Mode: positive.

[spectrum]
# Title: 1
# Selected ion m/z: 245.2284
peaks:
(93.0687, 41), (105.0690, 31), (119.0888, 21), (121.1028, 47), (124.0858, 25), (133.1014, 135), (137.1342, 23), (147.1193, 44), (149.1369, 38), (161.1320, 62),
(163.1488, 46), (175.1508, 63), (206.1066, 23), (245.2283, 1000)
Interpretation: Ion formula probably C18H29+. This scan alone may not settle the call. Elutes at 552 s.

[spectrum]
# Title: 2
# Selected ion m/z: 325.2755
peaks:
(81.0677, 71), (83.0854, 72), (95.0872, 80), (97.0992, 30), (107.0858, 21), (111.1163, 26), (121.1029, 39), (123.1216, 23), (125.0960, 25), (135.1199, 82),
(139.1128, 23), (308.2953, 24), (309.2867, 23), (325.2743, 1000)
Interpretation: The ion is C20H37O3+. Elutes at 552 s.

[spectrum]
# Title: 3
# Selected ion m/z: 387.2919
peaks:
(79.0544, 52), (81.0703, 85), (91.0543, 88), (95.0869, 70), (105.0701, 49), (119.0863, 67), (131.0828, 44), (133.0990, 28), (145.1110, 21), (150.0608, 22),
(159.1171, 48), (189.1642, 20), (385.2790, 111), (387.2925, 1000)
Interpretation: Ion formula probably C25H39O3+. Elutes at 553 s.
Peaks:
387.2925: precursor
189.1642: C14H21+
159.1171: C12H15+
119.0863: C9H11+
105.0701: C8H9+
95.0869: C7H11+
91.0543: C7H7+
81.0703: C6H9+
79.0544: C6H7+

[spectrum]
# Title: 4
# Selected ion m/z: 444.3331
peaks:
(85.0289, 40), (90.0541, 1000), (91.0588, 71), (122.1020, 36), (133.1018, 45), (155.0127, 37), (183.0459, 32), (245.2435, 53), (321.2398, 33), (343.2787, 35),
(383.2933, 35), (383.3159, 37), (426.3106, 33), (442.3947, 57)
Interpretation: Ion formula probably C24H46NO6+. Elutes at 556 s.
Peaks:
133.1018: C10H13+
90.0541: C3H8NO2+
85.0289: C4H5O2+

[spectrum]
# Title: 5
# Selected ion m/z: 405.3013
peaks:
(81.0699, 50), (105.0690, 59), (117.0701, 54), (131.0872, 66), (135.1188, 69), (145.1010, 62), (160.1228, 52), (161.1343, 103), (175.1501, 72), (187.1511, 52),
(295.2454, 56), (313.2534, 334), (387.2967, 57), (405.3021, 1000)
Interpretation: Likely formula C25H40O4 ([M+H]+, ion C25H41O4+). Class: Glycerolipids. Elutes at 560 s.
Peaks:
405.3021: precursor
313.2534: C22H33O+
295.2454: C22H31+
175.1501: C13H19+
161.1343: C12H17+
145.1010: C11H13+
135.1188: C10H15+
131.0872: C10H11+
117.0701: C9H9+
105.0690: C8H9+
81.0699: C6H9+

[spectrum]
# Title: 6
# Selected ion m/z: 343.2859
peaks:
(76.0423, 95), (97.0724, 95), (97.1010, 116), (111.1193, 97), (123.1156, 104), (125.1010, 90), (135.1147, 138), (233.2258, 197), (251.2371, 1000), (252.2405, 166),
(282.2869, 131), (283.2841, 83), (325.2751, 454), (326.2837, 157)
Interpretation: A weak lead: MG 17:1, C20H38O4, [M+H]+. Elutes at 562 s.
Peaks:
325.2751: C20H37O3+
251.2371: C17H31O+
233.2258: C17H29+
97.1010: C7H13+

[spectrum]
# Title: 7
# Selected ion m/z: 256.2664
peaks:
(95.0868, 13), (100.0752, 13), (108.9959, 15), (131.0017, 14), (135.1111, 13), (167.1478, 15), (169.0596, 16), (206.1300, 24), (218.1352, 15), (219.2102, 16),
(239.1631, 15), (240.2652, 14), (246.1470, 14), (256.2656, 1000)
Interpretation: Ion formula probably C16H34NO+. This scan alone may not settle the call. Elutes at 563 s.

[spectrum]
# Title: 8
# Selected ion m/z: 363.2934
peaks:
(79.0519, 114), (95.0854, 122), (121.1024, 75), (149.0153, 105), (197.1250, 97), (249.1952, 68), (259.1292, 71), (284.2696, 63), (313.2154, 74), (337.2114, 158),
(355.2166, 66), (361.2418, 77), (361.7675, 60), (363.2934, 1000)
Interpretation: Ion formula probably C23H39O3+. This scan alone may not settle the call. Elutes at 564 s.

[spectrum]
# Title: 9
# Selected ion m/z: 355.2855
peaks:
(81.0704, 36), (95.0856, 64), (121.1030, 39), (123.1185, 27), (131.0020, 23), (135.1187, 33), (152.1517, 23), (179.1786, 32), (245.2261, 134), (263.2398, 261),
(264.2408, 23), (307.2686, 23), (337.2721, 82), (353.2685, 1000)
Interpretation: The ion is C21H39O4+. Elutes at 566 s.

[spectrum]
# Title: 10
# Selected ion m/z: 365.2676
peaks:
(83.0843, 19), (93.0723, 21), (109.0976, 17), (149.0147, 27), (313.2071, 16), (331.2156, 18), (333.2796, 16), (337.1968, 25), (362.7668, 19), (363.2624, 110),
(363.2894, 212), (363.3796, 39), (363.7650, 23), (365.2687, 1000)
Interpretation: The ion is C20H38NaO4+. Another ion of the same compound would help confirm this. Elutes at 566 s.

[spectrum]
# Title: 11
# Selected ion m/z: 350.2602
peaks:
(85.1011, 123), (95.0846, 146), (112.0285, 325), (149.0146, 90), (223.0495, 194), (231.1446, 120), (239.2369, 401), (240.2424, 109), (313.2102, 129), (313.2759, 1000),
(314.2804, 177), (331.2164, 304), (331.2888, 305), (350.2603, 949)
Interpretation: Low-mass fragments fit 85.1011 C6H13+. Elutes at 567 s.

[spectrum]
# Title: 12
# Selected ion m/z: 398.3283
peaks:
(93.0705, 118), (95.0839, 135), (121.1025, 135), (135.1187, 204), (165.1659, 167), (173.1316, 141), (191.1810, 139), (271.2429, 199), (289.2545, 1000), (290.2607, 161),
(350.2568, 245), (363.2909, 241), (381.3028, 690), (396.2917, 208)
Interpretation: Probably MG 20:3, C23H40O4, as [M+NH4]+. Elutes at 573 s.
Peaks:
381.3028: C23H41O4+
363.2909: C23H39O3+
289.2545: C20H33O+
271.2429: C20H31+
191.1810: C14H23+
165.1659: C12H21+
135.1187: C10H15+
121.1025: C9H13+
93.0705: C7H9+

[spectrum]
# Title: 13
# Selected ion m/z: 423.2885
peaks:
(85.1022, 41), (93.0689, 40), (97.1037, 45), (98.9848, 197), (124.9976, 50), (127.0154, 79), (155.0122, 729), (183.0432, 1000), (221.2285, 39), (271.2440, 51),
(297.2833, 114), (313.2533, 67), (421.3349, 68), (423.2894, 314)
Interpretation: Likely formula C21H43O6P ([M+H]+, ion C21H44O6P+). This scan alone may not settle the call. Elutes at 573 s.
Chance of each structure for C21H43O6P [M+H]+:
CCCCCCCCCCCCCCCC1OCC(COP(=O)(OC)OC)O1 0.20
2,3-dihydroxypropyl [(Z)-octadec-9-enyl] hydrogen phosphate, CCCCCCCCC=CCCCCCCCCOP(=O)(O)OCC(O)CO 0.04
not listed 0.76
Peaks:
423.2894: precursor
271.2440: C20H31+
183.0432: C5H12O5P+
127.0154: C2H8O4P+
98.9848: H4O4P+
85.1022: C6H13+

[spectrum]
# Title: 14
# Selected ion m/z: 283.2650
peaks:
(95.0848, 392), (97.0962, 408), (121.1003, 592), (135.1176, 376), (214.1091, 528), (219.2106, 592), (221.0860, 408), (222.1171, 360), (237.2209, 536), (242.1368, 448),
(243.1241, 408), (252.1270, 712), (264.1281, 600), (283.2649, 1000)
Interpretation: Ion formula probably C18H35O2+. Much of the strong signal is not assigned to this ion. Elutes at 574 s.

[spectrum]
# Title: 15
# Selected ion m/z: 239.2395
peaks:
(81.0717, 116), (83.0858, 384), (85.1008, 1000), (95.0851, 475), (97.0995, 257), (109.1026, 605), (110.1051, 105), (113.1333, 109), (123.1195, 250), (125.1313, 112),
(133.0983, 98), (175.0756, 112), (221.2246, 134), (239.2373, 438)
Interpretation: Likely formula C16H30O ([M+H]+, ion C16H31O+). This scan alone may not settle the call. Elutes at 576 s.
Peaks:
239.2373: precursor
113.1333: C8H17+
109.1026: C8H13+
95.0851: C7H11+
85.1008: C6H13+
83.0858: C6H11+
81.0717: C6H9+

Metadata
Organism: Mus musculus
Instrument: maXis
Extract: ethanol-water (9:1)
Antibiotics: none
Method: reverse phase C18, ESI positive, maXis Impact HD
Time: 11 months
Strain: C57Bl/6
Material: feces
Health: obese, CD8KO
Genotype: Cd8a knockout
Treatment: high-fat diet
Study: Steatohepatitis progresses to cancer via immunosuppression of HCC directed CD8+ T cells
